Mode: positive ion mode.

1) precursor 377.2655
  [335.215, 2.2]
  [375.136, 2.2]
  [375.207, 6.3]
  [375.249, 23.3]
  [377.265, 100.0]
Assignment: Ion formula probably C21H38NaO4+. It comes off at 6.7 min.

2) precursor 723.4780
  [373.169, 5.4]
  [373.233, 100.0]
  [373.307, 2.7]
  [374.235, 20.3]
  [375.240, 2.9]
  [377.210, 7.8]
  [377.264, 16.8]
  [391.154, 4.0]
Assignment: Candidate ion formulas, none certain: C39H67N2O10+ 0.22. It comes off at 6.9 min.

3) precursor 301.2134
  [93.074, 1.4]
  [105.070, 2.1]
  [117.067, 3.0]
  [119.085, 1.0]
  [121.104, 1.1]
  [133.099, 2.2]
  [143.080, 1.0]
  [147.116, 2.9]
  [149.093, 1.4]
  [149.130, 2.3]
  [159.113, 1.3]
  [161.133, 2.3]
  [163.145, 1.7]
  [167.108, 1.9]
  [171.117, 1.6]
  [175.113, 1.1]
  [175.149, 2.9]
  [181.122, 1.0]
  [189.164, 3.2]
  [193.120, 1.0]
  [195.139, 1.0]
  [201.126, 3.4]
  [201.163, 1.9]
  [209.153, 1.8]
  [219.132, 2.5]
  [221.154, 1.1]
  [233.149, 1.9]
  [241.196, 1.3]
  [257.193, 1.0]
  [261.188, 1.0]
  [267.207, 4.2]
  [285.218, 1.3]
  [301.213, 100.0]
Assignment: Ion formula probably C18H30NaO2+. It comes off at 7.2 min.

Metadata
Source: Alcyonacea (coral)
Instrument: maXis 4G
Preparation in this study: Extracts analysed on a maXis 4G Q-TOF mass spectrometer.
Method: maXis 4G, LC-MS/MS
Material: coral extract
Data set: SIO coral
Keywords: coral
